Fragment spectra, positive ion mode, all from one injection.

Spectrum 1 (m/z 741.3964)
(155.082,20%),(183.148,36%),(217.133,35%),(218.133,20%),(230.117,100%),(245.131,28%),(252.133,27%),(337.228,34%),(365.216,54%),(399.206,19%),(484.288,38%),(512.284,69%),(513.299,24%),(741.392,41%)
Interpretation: Tentatively CCC(C)C(NC(=O)C1CCCN1C(=O)CNC(=O)C1CCCN1C(=O)C(N)Cc1ccccc1)C(=O)N1CCCC1C(=O)NC(CC(N)=O)C(=O)O or a related isomer (C36H52N8O9, [M+H]+). Confidence 0.60. RT 2.5 min.
Assigned peaks: 155.082 C7H11N2O2+ | 183.148 C10H19N2O+ | 217.133 C13H17N2O+ | 741.392 precursor
Ranked candidates for C36H52N8O9 [M+H]+: CCC(C)C(NC(=O)C1CCCN1C(=O)CNC(=O)C1CCCN1C(=O)C(N)Cc1ccccc1)C(=O)N1CCCC1C(=O)NC(CC(N)=O)C(=O)O: 0.60 | CC(C)CC(NC(=O)C1CCCN1C(=O)CNC(=O)C1CCCN1C(=O)C(N)Cc1ccccc1)C(=O)N1CCCC1C(=O)NC(CC(N)=O)C(=O)O (in silico): 0.03 | not listed: 0.37

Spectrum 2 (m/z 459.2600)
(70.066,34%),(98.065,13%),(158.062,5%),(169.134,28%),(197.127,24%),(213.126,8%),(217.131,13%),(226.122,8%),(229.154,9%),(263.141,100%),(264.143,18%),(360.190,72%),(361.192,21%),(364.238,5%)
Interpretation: Likely formula C24H34N4O5 ([M+H]+, ion C24H35N4O5+). Confidence 0.79. RT 2.4 min.
Assigned peaks: 70.066 C4H8N+ | 169.134 C9H17N2O+ | 226.122 C15H16NO+ | 229.154 C11H21N2O3+ | 360.190 C19H26N3O4+ (loss of C5H9NO) | 364.238 C23H30N3O+ (loss of CH5NO4)
Ranked candidates for C24H34N4O5 [M+H]+: CC(C)C(N)C(=O)N1CCCC1C(=O)N1CCCC1C(=O)NC(Cc1ccccc1)C(=O)O (in silico): 0.09 | CC(C)C(NC(=O)C1CCCN1)C(=O)N1CCCC1C(=O)NC(Cc1ccccc1)C(=O)O (in silico): 0.05 | CC(C)C(N)C(=O)N1CCCC1C(=O)NC(Cc1ccccc1)C(=O)N1CCCC1C(=O)O (in silico): 0.04 | not listed: 0.82

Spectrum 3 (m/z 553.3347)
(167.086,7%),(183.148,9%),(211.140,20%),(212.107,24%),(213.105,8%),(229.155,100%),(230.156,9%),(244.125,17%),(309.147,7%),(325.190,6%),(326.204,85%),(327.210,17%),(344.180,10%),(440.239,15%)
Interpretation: Tentatively CCC(C)C(NC(=O)C(N)CC(N)=O)C(=O)N1CCCC1C(=O)N1CCCC1C(=O)NC(CC(C)C)C(=O)O or a related isomer (C26H44N6O7, [M+H]+). A better scan would help confirm this. Confidence 0.50. RT 2.6 min.
Assigned peaks: 167.086 C13H11+ | 211.140 C6H19N4O4+ | 212.107 C14H14NO+ | 229.155 C11H21N2O3+ | 244.125 C5H18N5O6+ | 309.147 C15H21N2O5+ | 325.190 C15H25N4O4+ | 344.180 C15H26N3O6+ | 440.239 C21H34N3O7+ (loss of C5H11N3)
Ranked candidates for C26H44N6O7 [M+H]+: CCC(C)C(NC(=O)C(N)CC(N)=O)C(=O)N1CCCC1C(=O)N1CCCC1C(=O)NC(CC(C)C)C(=O)O: 0.25 | CCC(C)C(NC(=O)C1CCCN1C(=O)C1CCCN1C(=O)C(NC(=O)C(N)CC(N)=O)C(C)CC)C(=O)O (in silico): 0.07 | not listed: 0.68

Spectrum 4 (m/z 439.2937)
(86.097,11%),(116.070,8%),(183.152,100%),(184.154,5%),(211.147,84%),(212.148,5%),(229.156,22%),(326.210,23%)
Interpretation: Likely formula C22H38N4O5 ([M+H]+, ion C22H39N4O5+). Class: Polypeptides. Confidence 0.98. RT 2.6 min.
Assigned peaks: 86.097 C5H12N+ | 116.070 C5H10NO2+ | 211.147 C16H19+
Ranked candidates for C22H38N4O5 [M+H]+: CC(C)CC(N)C(=O)N1CCCC1C(=O)NC(CC(C)C)C(=O)N1CCCC1C(=O)O (in silico): 0.07 | CCC(C)C(N)C(=O)N1CCCC1C(=O)NC(CC(C)C)C(=O)N1CCCC1C(=O)O (in silico): 0.04 | CCC(C)C(NC(=O)C1CCCN1C(=O)C(N)CC(C)C)C(=O)N1CCCC1C(=O)O (in silico): 0.03 | not listed: 0.86

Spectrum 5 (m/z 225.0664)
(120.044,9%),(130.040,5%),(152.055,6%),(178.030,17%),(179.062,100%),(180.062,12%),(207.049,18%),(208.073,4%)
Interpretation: [M+H]+ of C13H8N2O2; probably phenazine-1-carboxylic acid, O=C(O)c1cccc2nc3ccccc3nc12 or a near isomer. A better scan would help confirm this. Confidence 0.75. RT 3.2 min.
Assigned peaks: 120.044 C7H6NO+ (loss of C6H3NO) | 179.062 C12H7N2+ (loss of CH2O2)
Ranked candidates for C13H8N2O2 [M+H]+: phenazine-1-carboxylic acid, O=C(O)c1cccc2nc3ccccc3nc12: 0.47 | not listed: 0.53

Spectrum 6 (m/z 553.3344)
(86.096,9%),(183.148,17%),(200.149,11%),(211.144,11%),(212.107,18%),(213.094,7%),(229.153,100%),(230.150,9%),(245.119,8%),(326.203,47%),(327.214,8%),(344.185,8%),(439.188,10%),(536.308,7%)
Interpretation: Best ion formula, uncertain: C26H45N6O7+. Confidence 0.59. RT 2.6 min.
Assigned peaks: 86.096 C5H12N+ | 200.149 C8H18N5O+ | 211.144 C11H19N2O2+ | 212.107 C14H14NO+ | 229.153 C11H21N2O3+ | 230.150 C10H20N3O3+ | 439.188 C18H27N6O7+ (loss of C8H18) | 536.308 C26H42N5O7+ (loss of NH3)

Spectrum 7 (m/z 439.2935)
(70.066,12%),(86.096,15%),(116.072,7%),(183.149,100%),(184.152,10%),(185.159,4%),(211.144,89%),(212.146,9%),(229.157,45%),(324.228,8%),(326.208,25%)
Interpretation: Likely formula C22H38N4O5 ([M+H]+, ion C22H39N4O5+). Class: Polypeptides. A better scan would help confirm this. Confidence 0.91. RT 2.7 min.
Assigned peaks: 70.066 C4H8N+ | 86.096 C5H12N+ | 116.072 C5H10NO2+ | 183.149 C10H19N2O+ | 211.144 C11H19N2O2+ | 324.228 C17H30N3O3+ (loss of C5H9NO2)

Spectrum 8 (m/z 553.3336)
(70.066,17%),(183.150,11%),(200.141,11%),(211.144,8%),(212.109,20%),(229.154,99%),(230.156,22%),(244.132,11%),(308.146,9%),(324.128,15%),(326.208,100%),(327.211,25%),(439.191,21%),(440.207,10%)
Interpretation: Tentatively CCC(C)C(NC(=O)C(N)CC(N)=O)C(=O)N1CCCC1C(=O)N1CCCC1C(=O)NC(CC(C)C)C(=O)O or a related isomer (C26H44N6O7, [M+H]+). A better scan would help confirm this. Confidence 0.51. RT 2.6 min.
Assigned peaks: 70.066 C4H8N+ | 183.150 C10H19N2O+ | 211.144 C11H19N2O2+ | 212.109 C14H14NO+ | 229.154 C11H21N2O3+ | 324.128 C13H18N5O5+ | 439.191 C18H27N6O7+ (loss of C8H18)
Ranked candidates for C26H44N6O7 [M+H]+: CCC(C)C(NC(=O)C(N)CC(N)=O)C(=O)N1CCCC1C(=O)N1CCCC1C(=O)NC(CC(C)C)C(=O)O: 0.25 | CCC(C)C(NC(=O)C1CCCN1C(=O)C1CCCN1C(=O)C(NC(=O)C(N)CC(N)=O)C(C)CC)C(=O)O (in silico): 0.07 | not listed: 0.68

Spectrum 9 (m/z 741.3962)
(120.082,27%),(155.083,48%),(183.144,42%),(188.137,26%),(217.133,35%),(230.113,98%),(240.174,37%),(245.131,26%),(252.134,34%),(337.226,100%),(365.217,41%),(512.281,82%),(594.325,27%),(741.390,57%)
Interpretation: Tentatively CCC(C)C(NC(=O)C1CCCN1C(=O)CNC(=O)C1CCCN1C(=O)C(N)Cc1ccccc1)C(=O)N1CCCC1C(=O)NC(CC(N)=O)C(=O)O or a related isomer (C36H52N8O9, [M+H]+). Confidence 0.60. RT 2.6 min.
Assigned peaks: 120.082 C8H10N+ | 155.083 C7H11N2O2+ | 217.133 C13H17N2O+ | 240.174 C17H22N+ | 252.134 C12H18N3O3+ | 741.390 precursor
Ranked candidates for C36H52N8O9 [M+H]+: CCC(C)C(NC(=O)C1CCCN1C(=O)CNC(=O)C1CCCN1C(=O)C(N)Cc1ccccc1)C(=O)N1CCCC1C(=O)NC(CC(N)=O)C(=O)O: 0.60 | CC(C)CC(NC(=O)C1CCCN1C(=O)CNC(=O)C1CCCN1C(=O)C(N)Cc1ccccc1)C(=O)N1CCCC1C(=O)NC(CC(N)=O)C(=O)O (in silico): 0.03 | not listed: 0.37

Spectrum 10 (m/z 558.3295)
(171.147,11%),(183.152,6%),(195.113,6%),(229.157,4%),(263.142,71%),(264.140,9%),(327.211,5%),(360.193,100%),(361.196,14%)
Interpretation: [M+H]+ of C29H43N5O6; probably CC(C)C(N)C(=O)NC(C(=O)N1CCCC1C(=O)N1CCCC1C(=O)NC(Cc1ccccc1)C(=O)O)C(C)C or a near isomer. Class: Polypeptides. Confidence 0.76. RT 2.7 min.
Assigned peaks: 195.113 C10H15N2O2+ | 229.157 C16H21O+ | 264.140 C18H18NO+ | 360.193 C19H26N3O4+ (loss of C10H18N2O2)
Ranked candidates for C29H43N5O6 [M+H]+: CC(C)C(N)C(=O)NC(C(=O)N1CCCC1C(=O)N1CCCC1C(=O)NC(Cc1ccccc1)C(=O)O)C(C)C: 0.76 | not listed: 0.24

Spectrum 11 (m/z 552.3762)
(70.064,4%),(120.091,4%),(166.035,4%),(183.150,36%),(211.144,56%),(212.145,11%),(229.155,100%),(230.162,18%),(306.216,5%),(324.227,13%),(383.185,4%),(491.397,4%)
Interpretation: Likely formula C28H49N5O6 ([M+H]+, ion C28H50N5O6+). Confidence 0.78. RT 3.0 min.
Assigned peaks: 70.064 C4H8N+ | 183.150 C10H19N2O+ | 211.144 C11H19N2O2+ | 229.155 C11H21N2O3+ | 230.162 C9H20N5O2+
Ranked candidates for C28H49N5O6 [M+H]+: CC(C)CC(N)C(=O)N1CCCC1C(=O)NC(CC(C)C)C(=O)N1CCCC1C(=O)NC(CC(C)C)C(=O)O: 0.15 | CCC(C)C(N)C(=O)N1CCCC1C(=O)NC(C(=O)N1CCCC1C(=O)NC(C(=O)O)C(C)CC)C(C)CC (in silico): 0.03 | not listed: 0.82

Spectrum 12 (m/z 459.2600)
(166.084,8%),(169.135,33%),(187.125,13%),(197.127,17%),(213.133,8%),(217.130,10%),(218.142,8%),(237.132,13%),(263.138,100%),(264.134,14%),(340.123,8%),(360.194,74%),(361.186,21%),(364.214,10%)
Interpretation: Likely formula C24H34N4O5 ([M+H]+, ion C24H35N4O5+). Confidence 0.78. RT 2.7 min.
Assigned peaks: 169.135 C9H17N2O+ | 187.125 C12H15N2+ | 213.133 C9H17N4O2+ | 217.130 C8H17N4O3+ | 264.134 C13H18N3O3+ (loss of C11H17NO2) | 360.194 C19H26N3O4+ (loss of C5H9NO) | 361.186 C18H25N4O4+ (loss of C6H10O) | 364.214 C20H30NO5+ (loss of C4H5N3)
Ranked candidates for C24H34N4O5 [M+H]+: CC(C)C(N)C(=O)N1CCCC1C(=O)N1CCCC1C(=O)NC(Cc1ccccc1)C(=O)O (in silico): 0.08 | CC(C)C(NC(=O)C1CCCN1)C(=O)N1CCCC1C(=O)NC(Cc1ccccc1)C(=O)O (in silico): 0.04 | not listed: 0.88

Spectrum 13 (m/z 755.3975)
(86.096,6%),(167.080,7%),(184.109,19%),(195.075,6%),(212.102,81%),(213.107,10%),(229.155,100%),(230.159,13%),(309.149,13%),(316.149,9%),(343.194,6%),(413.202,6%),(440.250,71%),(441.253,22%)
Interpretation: Likely formula C33H54N8O12 ([M+H]+, ion C33H55N8O12+). Confidence 0.89. RT 2.5 min.
Assigned peaks: 86.096 C5H12N+ | 184.109 C8H14N3O2+ | 212.102 C9H14N3O3+ | 229.155 C11H21N2O3+

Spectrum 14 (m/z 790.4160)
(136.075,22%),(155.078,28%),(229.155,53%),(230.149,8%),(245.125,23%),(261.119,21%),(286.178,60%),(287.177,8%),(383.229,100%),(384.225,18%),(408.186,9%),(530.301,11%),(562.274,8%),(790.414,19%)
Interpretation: Tentatively CCC(C)C(NC(=O)C1CCCN1C(=O)CNC(=O)C1CCCN1C(=O)C(Cc1ccccc1)NC(=O)C1CCCN1C(=O)C(N)Cc1ccc(O)cc1)C(=O)O or a related isomer (C41H55N7O9, [M+H]+). Confidence 0.56. RT 2.9 min.
Assigned peaks: 136.075 C8H10NO+ | 229.155 C11H21N2O3+ | 230.149 C10H20N3O3+ | 245.125 C9H17N4O4+ | 261.119 C9H17N4O5+ | 790.414 precursor
Ranked candidates for C41H55N7O9 [M+H]+: CCC(C)C(NC(=O)C1CCCN1C(=O)CNC(=O)C1CCCN1C(=O)C(Cc1ccccc1)NC(=O)C1CCCN1C(=O)C(N)Cc1ccc(O)cc1)C(=O)O: 0.56 | CC(C)CC(NC(=O)C1CCCN1C(=O)CNC(=O)C1CCCN1C(=O)C(Cc1ccccc1)NC(=O)C1CCCN1C(=O)C(N)Cc1ccc(O)cc1)C(=O)O (in silico): 0.03 | not listed: 0.41

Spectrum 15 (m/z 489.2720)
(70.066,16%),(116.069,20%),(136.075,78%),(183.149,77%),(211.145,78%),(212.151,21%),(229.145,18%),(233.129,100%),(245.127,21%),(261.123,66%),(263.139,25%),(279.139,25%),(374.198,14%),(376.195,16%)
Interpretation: Best ion formula, uncertain: C25H37N4O6+. A better scan would help confirm this. Confidence 0.67. RT 2.4 min.
Assigned peaks: 70.066 C4H8N+ | 136.075 C8H10NO+ | 183.149 C10H19N2O+ | 211.145 C11H19N2O2+ | 233.129 C13H17N2O2+ | 245.127 C14H17N2O2+ | 261.123 C14H17N2O3+ | 263.139 C14H19N2O3+ | 279.139 C19H19O2+ | 374.198 C21H28NO5+ (loss of C4H9N3O) | 376.195 C24H26NO3+ (loss of CH11N3O3)
Ranked candidates for C25H36N4O6 [M+H]+: CC(C)CC(N)C(=O)N1CCCC1C(=O)NC(Cc1ccc(O)cc1)C(=O)N1CCCC1C(=O)O: 0.21 | CCC(C)C(N)C(=O)N1CCCC1C(=O)NC(Cc1ccc(O)cc1)C(=O)N1CCCC1C(=O)O (in silico): 0.03 | not listed: 0.76

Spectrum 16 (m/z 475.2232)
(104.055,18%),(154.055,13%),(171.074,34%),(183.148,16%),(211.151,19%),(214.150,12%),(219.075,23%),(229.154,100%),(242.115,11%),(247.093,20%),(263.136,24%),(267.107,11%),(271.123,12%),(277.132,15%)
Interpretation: Likely formula C20H34N4O7S ([M+H]+, ion C20H35N4O7S+). A better scan would help confirm this. Confidence 0.83. RT 2.5 min.
Assigned peaks: 154.055 C4H12NO3S+ | 183.148 C10H19N2O+ | 211.151 C13H23S+ | 229.154 C11H21N2O3+

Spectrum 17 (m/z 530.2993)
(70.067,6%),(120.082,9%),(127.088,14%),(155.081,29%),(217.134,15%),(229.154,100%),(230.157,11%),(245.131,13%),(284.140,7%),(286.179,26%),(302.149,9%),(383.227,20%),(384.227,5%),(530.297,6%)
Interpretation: Tentatively CCC(C)C(NC(=O)C1CCCN1C(=O)CNC(=O)C1CCCN1C(=O)C(N)Cc1ccccc1)C(=O)O or a related isomer (C27H39N5O6, [M+H]+). Confidence 0.52. RT 2.6 min.
Assigned peaks: 70.067 C4H8N+ | 120.082 C8H10N+ | 127.088 C6H11N2O+ | 155.081 C7H11N2O2+ | 217.134 C13H17N2O+ | 229.154 C11H21N2O3+ | 530.297 precursor
Ranked candidates for C27H39N5O6 [M+H]+: CCC(C)C(NC(=O)C1CCCN1C(=O)CNC(=O)C1CCCN1C(=O)C(N)Cc1ccccc1)C(=O)O: 0.36 | CC(C)CC(NC(=O)C1CCCN1C(=O)CNC(=O)C1CCCN1C(=O)C(N)Cc1ccccc1)C(=O)O (in silico): 0.08 | CCC(C)C(NC(=O)C1CCCN1C(=O)C(Cc1ccccc1)NC(=O)C1CCCN1C(=O)CN)C(=O)O: 0.04 | not listed: 0.52

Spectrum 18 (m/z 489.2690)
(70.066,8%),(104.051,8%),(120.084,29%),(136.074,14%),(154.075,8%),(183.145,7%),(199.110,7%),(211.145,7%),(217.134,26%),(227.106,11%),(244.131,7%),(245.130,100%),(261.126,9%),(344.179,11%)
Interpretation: Tentatively CC(C)CC(N)C(=O)N1CCCC1C(=O)NC(Cc1ccc(O)cc1)C(=O)N1CCCC1C(=O)O or a related isomer (C25H36N4O6, [M+H]+). Class: Polypeptides. A better scan would help confirm this. Confidence 0.51. RT 2.5 min.
Assigned peaks: 70.066 C4H8N+ | 104.051 C7H6N+ | 211.145 C11H19N2O2+ | 217.134 C13H17N2O+ | 227.106 C15H15O2+
Ranked candidates for C25H36N4O6 [M+H]+: CC(C)CC(N)C(=O)N1CCCC1C(=O)NC(Cc1ccc(O)cc1)C(=O)N1CCCC1C(=O)O: 0.27 | CCC(C)C(N)C(=O)N1CCCC1C(=O)NC(Cc1ccc(O)cc1)C(=O)N1CCCC1C(=O)O (in silico): 0.04 | not listed: 0.69

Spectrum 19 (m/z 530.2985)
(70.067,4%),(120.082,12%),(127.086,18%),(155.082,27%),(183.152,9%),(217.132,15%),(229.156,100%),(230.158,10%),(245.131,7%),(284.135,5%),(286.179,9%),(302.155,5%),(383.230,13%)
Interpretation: Tentatively CCC(C)C(NC(=O)C1CCCN1C(=O)CNC(=O)C1CCCN1C(=O)C(N)Cc1ccccc1)C(=O)O or a related isomer (C27H39N5O6, [M+H]+). Class: Polypeptides. Confidence 0.52. RT 2.6 min.
Assigned peaks: 120.082 C8H10N+ | 127.086 C6H11N2O+ | 155.082 C7H11N2O2+ | 229.156 C11H21N2O3+ | 284.135 C11H18N5O4+
Ranked candidates for C27H39N5O6 [M+H]+: CCC(C)C(NC(=O)C1CCCN1C(=O)CNC(=O)C1CCCN1C(=O)C(N)Cc1ccccc1)C(=O)O: 0.36 | CC(C)CC(NC(=O)C1CCCN1C(=O)CNC(=O)C1CCCN1C(=O)C(N)Cc1ccccc1)C(=O)O (in silico): 0.08 | CCC(C)C(NC(=O)C1CCCN1C(=O)C(Cc1ccccc1)NC(=O)C1CCCN1C(=O)CN)C(=O)O: 0.04 | not listed: 0.52

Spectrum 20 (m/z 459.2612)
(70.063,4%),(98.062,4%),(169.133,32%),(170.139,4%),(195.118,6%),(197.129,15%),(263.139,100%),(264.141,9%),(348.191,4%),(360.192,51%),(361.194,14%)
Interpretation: Best ion formula, uncertain: C24H35N4O5+. A better scan would help confirm this. Confidence 0.75. RT 2.5 min.
Assigned peaks: 70.063 C4H8N+ | 169.133 C9H17N2O+ | 195.118 C15H15+ | 197.129 C10H17N2O2+ | 263.139 C14H19N2O3+ (loss of C10H16N2O2) | 348.191 C18H26N3O4+ (loss of C6H9NO) | 360.192 C19H26N3O4+ (loss of C5H9NO)
Ranked candidates for C24H34N4O5 [M+H]+: CC(C)C(N)C(=O)N1CCCC1C(=O)N1CCCC1C(=O)NC(Cc1ccccc1)C(=O)O (in silico): 0.08 | CC(C)C(NC(=O)C1CCCN1)C(=O)N1CCCC1C(=O)NC(Cc1ccccc1)C(=O)O (in silico): 0.04 | CC(C)C(N)C(=O)N1CCCC1C(=O)NC(Cc1ccccc1)C(=O)N1CCCC1C(=O)O (in silico): 0.03 | not listed: 0.85

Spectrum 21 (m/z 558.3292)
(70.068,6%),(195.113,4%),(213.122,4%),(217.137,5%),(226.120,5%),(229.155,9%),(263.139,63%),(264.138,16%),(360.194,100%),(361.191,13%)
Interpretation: [M+H]+ of C29H43N5O6; probably CC(C)C(N)C(=O)NC(C(=O)N1CCCC1C(=O)N1CCCC1C(=O)NC(Cc1ccccc1)C(=O)O)C(C)C or a near isomer. Class: Polypeptides. Confidence 0.76. RT 2.7 min.
Assigned peaks: 195.113 C10H15N2O2+ | 226.120 C10H16N3O3+ | 229.155 C11H21N2O3+ | 263.139 C14H19N2O3+ | 264.138 C18H18NO+ | 360.194 C19H26N3O4+ (loss of C10H18N2O2) | 361.191 C18H25N4O4+ (loss of C11H19NO2)
Ranked candidates for C29H43N5O6 [M+H]+: CC(C)C(N)C(=O)NC(C(=O)N1CCCC1C(=O)N1CCCC1C(=O)NC(Cc1ccccc1)C(=O)O)C(C)C: 0.76 | not listed: 0.24

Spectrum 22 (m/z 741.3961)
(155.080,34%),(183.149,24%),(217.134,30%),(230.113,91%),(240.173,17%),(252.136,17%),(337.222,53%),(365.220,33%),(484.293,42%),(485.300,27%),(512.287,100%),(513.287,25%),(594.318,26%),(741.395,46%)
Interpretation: Tentatively CCC(C)C(NC(=O)C1CCCN1C(=O)CNC(=O)C1CCCN1C(=O)C(N)Cc1ccccc1)C(=O)N1CCCC1C(=O)NC(CC(N)=O)C(=O)O or a related isomer (C36H52N8O9, [M+H]+). Class: Polypeptides. Confidence 0.69. RT 2.7 min.
Assigned peaks: 183.149 C10H19N2O+ | 217.134 C13H17N2O+ | 741.395 precursor
Ranked candidates for C36H52N8O9 [M+H]+: CCC(C)C(NC(=O)C1CCCN1C(=O)CNC(=O)C1CCCN1C(=O)C(N)Cc1ccccc1)C(=O)N1CCCC1C(=O)NC(CC(N)=O)C(=O)O: 0.69 | not listed: 0.31

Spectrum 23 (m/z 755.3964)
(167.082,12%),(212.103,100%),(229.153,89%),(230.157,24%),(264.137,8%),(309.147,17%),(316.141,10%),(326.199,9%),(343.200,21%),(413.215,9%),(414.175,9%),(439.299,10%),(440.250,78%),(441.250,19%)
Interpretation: Likely formula C33H54N8O12 ([M+H]+, ion C33H55N8O12+). Confidence 0.85. RT 2.6 min.
Assigned peaks: 167.082 C8H11N2O2+ | 212.103 C9H14N3O3+

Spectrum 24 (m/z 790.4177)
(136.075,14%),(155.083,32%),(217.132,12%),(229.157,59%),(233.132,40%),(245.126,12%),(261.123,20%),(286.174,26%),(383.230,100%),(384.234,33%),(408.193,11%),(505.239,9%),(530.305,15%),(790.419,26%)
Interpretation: Tentatively CCC(C)C(NC(=O)C1CCCN1C(=O)CNC(=O)C1CCCN1C(=O)C(Cc1ccccc1)NC(=O)C1CCCN1C(=O)C(N)Cc1ccc(O)cc1)C(=O)O or a related isomer (C41H55N7O9, [M+H]+). Confidence 0.68. RT 2.9 min.
Assigned peaks: 136.075 C8H10NO+ | 155.083 C7H11N2O2+ | 233.132 C18H17+ | 261.123 C14H17N2O3+ | 790.419 precursor
Ranked candidates for C41H55N7O9 [M+H]+: CCC(C)C(NC(=O)C1CCCN1C(=O)CNC(=O)C1CCCN1C(=O)C(Cc1ccccc1)NC(=O)C1CCCN1C(=O)C(N)Cc1ccc(O)cc1)C(=O)O: 0.68 | not listed: 0.32

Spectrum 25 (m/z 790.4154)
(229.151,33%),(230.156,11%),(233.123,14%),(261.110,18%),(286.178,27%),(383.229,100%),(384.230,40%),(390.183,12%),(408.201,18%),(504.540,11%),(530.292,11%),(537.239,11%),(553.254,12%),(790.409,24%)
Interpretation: [M+H]+ of C41H55N7O9; probably CCC(C)C(NC(=O)C1CCCN1C(=O)CNC(=O)C1CCCN1C(=O)C(Cc1ccccc1)NC(=O)C1CCCN1C(=O)C(N)Cc1ccc(O)cc1)C(=O)O or a near isomer. Confidence 0.71. RT 3.0 min.
Assigned peaks: 233.123 C8H17N4O4+ | 790.409 precursor
Ranked candidates for C41H55N7O9 [M+H]+: CCC(C)C(NC(=O)C1CCCN1C(=O)CNC(=O)C1CCCN1C(=O)C(Cc1ccccc1)NC(=O)C1CCCN1C(=O)C(N)Cc1ccc(O)cc1)C(=O)O: 0.71 | not listed: 0.29

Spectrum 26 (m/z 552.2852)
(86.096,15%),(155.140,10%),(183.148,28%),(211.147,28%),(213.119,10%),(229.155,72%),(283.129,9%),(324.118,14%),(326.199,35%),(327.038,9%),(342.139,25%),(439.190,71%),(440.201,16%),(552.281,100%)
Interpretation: Tentatively CCC(C)C(NC(=O)C1CCCN1C(=O)CNC(=O)C1CCCN1C(=O)C(N)Cc1ccccc1)C(=O)O or a related isomer (C27H39N5O6, [M+Na]+). Another ion of the same compound would help confirm this. Confidence 0.50. RT 2.8 min.
Assigned peaks: 86.096 C5H12N+ | 552.281 precursor

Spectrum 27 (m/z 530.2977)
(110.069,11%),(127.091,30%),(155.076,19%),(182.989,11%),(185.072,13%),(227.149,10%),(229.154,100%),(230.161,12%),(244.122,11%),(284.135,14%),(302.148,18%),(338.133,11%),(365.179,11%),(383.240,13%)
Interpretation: Tentatively CCC(C)C(NC(=O)C1CCCN1C(=O)CNC(=O)C1CCCN1C(=O)C(N)Cc1ccccc1)C(=O)O or a related isomer (C27H39N5O6, [M+H]+). Class: Polypeptides. A better scan would help confirm this. Confidence 0.52. RT 3.0 min.
Assigned peaks: 110.069 C5H8N3+ | 185.072 C11H9N2O+ | 227.149 C10H19N4O2+ | 229.154 C11H21N2O3+ | 230.161 C9H20N5O2+ | 244.122 C5H18N5O6+ | 284.135 C11H18N5O4+ | 338.133 C15H20N3O6+ (loss of C12H20N2) | 365.179 C17H25N4O5+ (loss of C10H15NO)
Ranked candidates for C27H39N5O6 [M+H]+: CCC(C)C(NC(=O)C1CCCN1C(=O)CNC(=O)C1CCCN1C(=O)C(N)Cc1ccccc1)C(=O)O: 0.33 | CC(C)CC(NC(=O)C1CCCN1C(=O)CNC(=O)C1CCCN1C(=O)C(N)Cc1ccccc1)C(=O)O (in silico): 0.07 | CCC(C)C(NC(=O)C1CCCN1C(=O)C(Cc1ccccc1)NC(=O)C1CCCN1C(=O)CN)C(=O)O: 0.03 | not listed: 0.57

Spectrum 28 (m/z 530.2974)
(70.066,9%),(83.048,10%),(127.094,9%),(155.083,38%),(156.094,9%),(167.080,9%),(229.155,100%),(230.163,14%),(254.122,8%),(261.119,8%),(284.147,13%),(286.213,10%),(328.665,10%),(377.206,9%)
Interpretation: Tentatively CCC(C)C(NC(=O)C1CCCN1C(=O)CNC(=O)C1CCCN1C(=O)C(N)Cc1ccccc1)C(=O)O or a related isomer (C27H39N5O6, [M+H]+). Class: Polypeptides. A better scan would help confirm this. Confidence 0.52. RT 3.0 min.
Assigned peaks: 70.066 C4H8N+ | 155.083 C7H11N2O2+ | 229.155 C11H21N2O3+ | 261.119 C9H17N4O5+ | 377.206 C20H29N2O5+ (loss of C7H11N3O)
Ranked candidates for C27H39N5O6 [M+H]+: CCC(C)C(NC(=O)C1CCCN1C(=O)CNC(=O)C1CCCN1C(=O)C(N)Cc1ccccc1)C(=O)O: 0.33 | CC(C)CC(NC(=O)C1CCCN1C(=O)CNC(=O)C1CCCN1C(=O)C(N)Cc1ccccc1)C(=O)O (in silico): 0.07 | CCC(C)C(NC(=O)C1CCCN1C(=O)C(Cc1ccccc1)NC(=O)C1CCCN1C(=O)CN)C(=O)O: 0.03 | not listed: 0.57

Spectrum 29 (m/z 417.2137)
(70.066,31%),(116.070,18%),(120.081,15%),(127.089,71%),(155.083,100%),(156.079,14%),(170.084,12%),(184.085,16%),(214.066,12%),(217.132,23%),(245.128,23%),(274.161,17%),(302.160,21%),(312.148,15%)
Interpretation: Likely formula C21H28N4O5 ([M+H]+, ion C21H29N4O5+). A better scan would help confirm this. Confidence 0.71. RT 2.4 min.
Assigned peaks: 70.066 C4H8N+ | 116.070 C5H10NO2+ | 120.081 C8H10N+ | 155.083 C7H11N2O2+ | 184.085 C11H10N3+ | 217.132 C13H17N2O+ | 245.128 C14H17N2O2+ (loss of C7H12N2O3) | 274.161 C20H20N+ (loss of CH9N3O5)
Ranked candidates for C21H28N4O5 [M+H]+: NC(Cc1ccccc1)C(=O)N1CCCC1C(=O)NCC(=O)N1CCCC1C(=O)O: 0.08 | O=C(CNC(=O)C1CCCN1)NC(Cc1ccccc1)C(=O)N1CCCC1C(=O)O (in silico): 0.04 | NCC(=O)N1CCCC1C(=O)NC(Cc1ccccc1)C(=O)N1CCCC1C(=O)O (in silico): 0.03 | not listed: 0.85

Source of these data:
Source: Pseudomonas aeruginosa
Acquired on: microTOF LC
Run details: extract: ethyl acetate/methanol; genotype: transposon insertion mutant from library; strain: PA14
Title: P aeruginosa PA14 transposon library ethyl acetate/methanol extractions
Tags: proteomics
